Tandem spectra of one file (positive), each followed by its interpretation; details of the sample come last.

spec = Spectrum(spectrum="F1", precursorMz=256.1754, charge="1+", ms2={58.004: 29, 58.066: 177, 63.984: 29, 84.081: 38, 84.960: 45, 89.060: (999, "C4H9O2+ (piece *CCOCCO)"), 100.882: 31, 123.117: (73, "C9H15+ loss of CH11NO6"), 133.086: (583, "C6H13O3+ (piece *CCOCCOCCO)"), 134.089: 35, 141.089: 33, 169.176: 31, 177.112: (70, "C8H17O4+ (piece *CCOCCOCCOCCO)"), 191.086: 33, 222.938: 30, 232.922: 35, 239.149: (612, "C10H23O6+ loss of NH3"), 239.221: 31, 240.152: 74, 247.991: 32})
Likely pentaethylene glycol, OCCOCCOCCOCCOCCO (C10H22O6, [M+NH4]+). Likely class: Organooxygen compounds. Retention time: 0.9 min.
Candidates for C10H22O6 [M+NH4]+, with the chance of each: 88% pentaethylene glycol, OCCOCCOCCOCCOCCO; 12% none of these

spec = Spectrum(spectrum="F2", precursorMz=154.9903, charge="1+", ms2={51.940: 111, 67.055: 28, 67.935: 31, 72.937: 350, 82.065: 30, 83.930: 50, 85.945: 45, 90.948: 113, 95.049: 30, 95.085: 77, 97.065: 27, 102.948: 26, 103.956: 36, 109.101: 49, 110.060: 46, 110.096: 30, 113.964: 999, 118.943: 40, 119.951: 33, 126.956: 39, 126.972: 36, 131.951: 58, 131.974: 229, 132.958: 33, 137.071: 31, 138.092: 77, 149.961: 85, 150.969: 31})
Reads as inorganic or metal-containing ion. Retention time: 1.0 min.

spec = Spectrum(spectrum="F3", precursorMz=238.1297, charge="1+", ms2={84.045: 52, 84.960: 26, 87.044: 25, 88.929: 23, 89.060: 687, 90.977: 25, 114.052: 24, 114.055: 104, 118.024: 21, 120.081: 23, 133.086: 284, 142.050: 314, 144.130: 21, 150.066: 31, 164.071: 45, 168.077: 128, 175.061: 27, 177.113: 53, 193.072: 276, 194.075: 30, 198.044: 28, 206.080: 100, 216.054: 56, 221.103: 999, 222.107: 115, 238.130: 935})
Neutral losses: NH3 to 221.103, C2H7N to 193.072. By mass alone: 168.077 C7H10N3O2+, 133.086 C6H13O3+, 89.060 C4H9O2+. Possible markers: 133.086 (polyethylene glycol unit), 89.060 (polyethylene glycol unit). Retention time: 1.0 min.

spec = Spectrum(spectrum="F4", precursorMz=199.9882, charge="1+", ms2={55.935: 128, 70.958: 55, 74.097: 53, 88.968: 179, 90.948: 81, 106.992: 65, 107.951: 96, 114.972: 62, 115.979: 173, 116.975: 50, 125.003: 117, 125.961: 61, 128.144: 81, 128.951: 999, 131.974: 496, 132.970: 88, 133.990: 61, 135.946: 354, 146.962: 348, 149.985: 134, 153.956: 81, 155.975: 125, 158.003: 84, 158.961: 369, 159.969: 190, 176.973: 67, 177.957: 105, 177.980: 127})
Reads as inorganic or metal-containing ion. Retention time: 1.0 min.

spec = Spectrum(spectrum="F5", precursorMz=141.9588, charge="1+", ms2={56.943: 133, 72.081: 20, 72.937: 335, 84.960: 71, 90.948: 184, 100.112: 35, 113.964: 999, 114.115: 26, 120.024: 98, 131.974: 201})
Reads as inorganic or metal-containing ion. Retention time: 1.1 min.

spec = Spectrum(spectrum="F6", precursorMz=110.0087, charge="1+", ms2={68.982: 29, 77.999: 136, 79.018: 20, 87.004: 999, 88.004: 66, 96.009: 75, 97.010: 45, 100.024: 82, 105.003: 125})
Reads as magnesium adduct ion (MgC3H4NO2+). Retention time: 1.1 min.

spec = Spectrum(spectrum="F7", precursorMz=169.0862, charge="1+", ms2={72.045: 82, 79.054: (114, "C6H7+ loss of C3H6O3"), 81.070: (420, "C6H9+ loss of C3H4O3"), 84.960: 121, 88.953: 134, 89.060: (235, "C4H9O2+ loss of C5H4O"), 89.071: 81, 95.086: (102, "C7H11+ loss of C2H2O3"), 100.024: 161, 100.112: 122, 109.065: (999, "C7H9O+ loss of C2H4O2"), 110.009: 161, 110.068: 95, 111.044: (225, "C6H7O2+ loss of C3H6O"), 112.112: 444, 118.035: 142, 123.081: (390, "C8H11O+ loss of CH2O2"), 125.096: (105, "C8H13O+ loss of CO2"), 127.076: (147, "C7H11O2+ loss of C2H2O"), 128.019: 564, 128.071: 98, 128.971: 196, 141.971: 112, 146.030: 404, 146.982: 127, 147.025: 181, 151.075: (156, "C9H11O2+ loss of H2O"), 169.086: (120, "C9H13O3+ (precursor)")})
Likely formula C9H12O3 ([M+H]+, ion C9H13O3+). Retention time: 1.1 min.
Candidates for C9H12O3 [M+H]+, with the chance of each: 19% 3,5-dimethyl-5-(2-oxopropyl)furan-2-one, CC(=O)CC1(C)C=C(C)C(=O)O1; 8% 3-methyl-2-(3-oxobutyl)-2H-furan-5-one, CC(=O)CCC1OC(=O)C=C1C; 7% CC(=O)CCC1=C(C)COC1=O (in silico); 3% CC(=O)CC1OC(=O)C(C)=C1C (in silico); 63% none of these

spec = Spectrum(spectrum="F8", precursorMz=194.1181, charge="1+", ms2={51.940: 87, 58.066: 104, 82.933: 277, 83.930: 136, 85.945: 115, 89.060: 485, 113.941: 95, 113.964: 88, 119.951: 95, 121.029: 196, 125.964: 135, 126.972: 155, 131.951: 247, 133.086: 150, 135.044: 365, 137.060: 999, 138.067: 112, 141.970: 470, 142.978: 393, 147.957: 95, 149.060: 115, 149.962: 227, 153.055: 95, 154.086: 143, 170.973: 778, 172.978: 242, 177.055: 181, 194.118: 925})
Tentative composition C11H16NO2+. A better scan would help confirm this. Much of the strong signal is not assigned to this ion. Retention time: 1.1 min.

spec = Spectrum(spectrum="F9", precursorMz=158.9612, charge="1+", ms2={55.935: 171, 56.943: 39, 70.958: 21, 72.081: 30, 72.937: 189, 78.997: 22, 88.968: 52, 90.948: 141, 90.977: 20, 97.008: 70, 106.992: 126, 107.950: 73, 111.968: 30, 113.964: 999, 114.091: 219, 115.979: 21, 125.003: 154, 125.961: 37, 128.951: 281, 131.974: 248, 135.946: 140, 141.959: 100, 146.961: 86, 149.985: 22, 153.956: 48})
Reads as inorganic or metal-containing ion. Retention time: 1.1 min.

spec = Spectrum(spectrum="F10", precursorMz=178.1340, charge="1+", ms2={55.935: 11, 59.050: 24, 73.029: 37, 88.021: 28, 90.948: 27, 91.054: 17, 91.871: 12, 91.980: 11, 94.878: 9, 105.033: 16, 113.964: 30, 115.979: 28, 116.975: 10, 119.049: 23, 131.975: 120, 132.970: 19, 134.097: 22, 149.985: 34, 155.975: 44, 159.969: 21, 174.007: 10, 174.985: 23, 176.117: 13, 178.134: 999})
Tentative composition C10H16N3+. The call may need more than this one scan. Retention time: 1.1 min.

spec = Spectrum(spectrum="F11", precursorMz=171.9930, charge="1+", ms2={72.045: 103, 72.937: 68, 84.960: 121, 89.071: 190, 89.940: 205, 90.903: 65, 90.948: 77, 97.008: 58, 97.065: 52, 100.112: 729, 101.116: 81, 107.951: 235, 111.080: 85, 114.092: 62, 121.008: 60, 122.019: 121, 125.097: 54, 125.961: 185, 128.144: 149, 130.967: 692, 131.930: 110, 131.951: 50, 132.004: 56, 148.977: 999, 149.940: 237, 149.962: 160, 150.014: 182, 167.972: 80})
Reads as inorganic or metal-containing ion. Retention time: 1.1 min.

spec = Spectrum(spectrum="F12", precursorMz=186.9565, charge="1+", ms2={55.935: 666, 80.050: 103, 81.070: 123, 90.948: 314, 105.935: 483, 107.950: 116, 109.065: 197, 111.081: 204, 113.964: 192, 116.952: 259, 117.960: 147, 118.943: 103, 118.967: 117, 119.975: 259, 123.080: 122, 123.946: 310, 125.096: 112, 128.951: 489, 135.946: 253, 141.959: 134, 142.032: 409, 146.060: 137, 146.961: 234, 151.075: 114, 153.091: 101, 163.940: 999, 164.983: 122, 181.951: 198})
Reads as inorganic or metal-containing ion. Retention time: 1.2 min.

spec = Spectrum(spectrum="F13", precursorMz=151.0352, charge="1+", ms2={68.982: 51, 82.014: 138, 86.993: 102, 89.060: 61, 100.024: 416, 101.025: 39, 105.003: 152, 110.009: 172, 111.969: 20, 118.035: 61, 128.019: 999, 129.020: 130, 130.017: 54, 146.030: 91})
Reads as magnesium adduct ion (MgC5H7N2O2+). Retention time: 1.3 min.

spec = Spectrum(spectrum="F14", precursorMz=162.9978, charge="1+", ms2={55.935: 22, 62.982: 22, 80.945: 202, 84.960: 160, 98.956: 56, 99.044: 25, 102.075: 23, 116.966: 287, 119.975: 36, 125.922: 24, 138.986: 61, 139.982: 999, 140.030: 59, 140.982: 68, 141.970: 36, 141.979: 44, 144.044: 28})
Reads as inorganic or metal-containing ion. Retention time: 1.3 min.

spec = Spectrum(spectrum="F15", precursorMz=316.2120, charge="1+", ms2={54.060: 52, 72.081: (191, "C4H10N+"), 73.108: 47, 85.065: (86, "C5H9O+"), 98.023: (56, "C4H4NO2+"), 101.060: (95, "C5H9O2+"), 102.883: 53, 115.039: (68, "C5H7O3+"), 128.107: (56, "C7H14NO+ loss of C9H16O4"), 154.123: (214, "C9H16NO+ loss of C7H14O4"), 159.065: (202, "C7H11O4+ loss of C9H19NO"), 172.133: (921, "C9H18NO2+ loss of C7H12O3"), 173.137: 78, 176.092: (236, "C7H14NO4+ loss of C9H16O"), 182.118: (95, "C10H16NO2+ loss of C6H14O3"), 216.123: (830, "C10H18NO4+ loss of C6H12O"), 291.325: 67, 316.212: (999, "C16H30NO5+ (precursor)")})
Likely formula C16H29NO5 ([M+H]+, ion C16H30NO5+). Retention time: 1.4 min.
Candidates for C16H29NO5 [M+H]+, with the chance of each: 18% COC(=O)CCC(=O)OCCN1C(C)(C)CC(O)CC1(C)C; 5% C=C(CC(=O)OC)OOCCN1C(C)(C)CC(O)CC1(C)C; 4% CC1(C)CC(O)CC(C)(C)N1CCOC(=O)CCCC(=O)O (in silico); 73% none of these

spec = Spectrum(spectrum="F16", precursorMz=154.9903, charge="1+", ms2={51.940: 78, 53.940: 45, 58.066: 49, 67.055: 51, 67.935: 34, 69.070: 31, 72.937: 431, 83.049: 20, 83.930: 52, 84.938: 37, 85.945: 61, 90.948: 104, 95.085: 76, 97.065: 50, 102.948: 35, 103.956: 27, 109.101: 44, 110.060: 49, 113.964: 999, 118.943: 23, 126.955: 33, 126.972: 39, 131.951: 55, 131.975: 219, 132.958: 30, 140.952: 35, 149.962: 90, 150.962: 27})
Reads as inorganic or metal-containing ion. Retention time: 1.4 min.

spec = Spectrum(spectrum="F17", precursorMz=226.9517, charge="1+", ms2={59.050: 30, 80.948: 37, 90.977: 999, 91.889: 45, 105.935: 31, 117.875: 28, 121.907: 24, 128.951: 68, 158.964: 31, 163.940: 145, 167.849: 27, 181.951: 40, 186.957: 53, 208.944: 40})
Reads as inorganic or metal-containing ion. Retention time: 1.4 min.

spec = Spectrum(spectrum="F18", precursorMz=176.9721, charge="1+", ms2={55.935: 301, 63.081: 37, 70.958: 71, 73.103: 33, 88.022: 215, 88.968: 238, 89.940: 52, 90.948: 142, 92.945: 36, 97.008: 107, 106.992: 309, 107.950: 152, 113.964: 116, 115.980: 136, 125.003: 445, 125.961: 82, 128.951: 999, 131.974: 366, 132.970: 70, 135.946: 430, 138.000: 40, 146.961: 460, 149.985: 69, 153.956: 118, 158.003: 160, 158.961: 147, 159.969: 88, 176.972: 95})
Reads as inorganic or metal-containing ion. Retention time: 1.4 min.

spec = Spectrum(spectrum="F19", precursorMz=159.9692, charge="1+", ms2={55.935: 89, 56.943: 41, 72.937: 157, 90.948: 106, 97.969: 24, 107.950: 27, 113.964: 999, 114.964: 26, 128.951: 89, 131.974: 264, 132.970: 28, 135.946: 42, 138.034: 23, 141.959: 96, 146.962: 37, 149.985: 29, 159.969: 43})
Reads as inorganic or metal-containing ion. Retention time: 1.4 min.

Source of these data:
Organism or sample type: Homo sapiens
MS platform: Q Exactive
Preparation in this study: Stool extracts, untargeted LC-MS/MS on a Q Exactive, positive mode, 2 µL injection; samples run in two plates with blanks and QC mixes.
Method: positive mode, Q Exactive
Clinical group: schizophrenia
Material: stool
Dataset: Schizophrenia and aging study
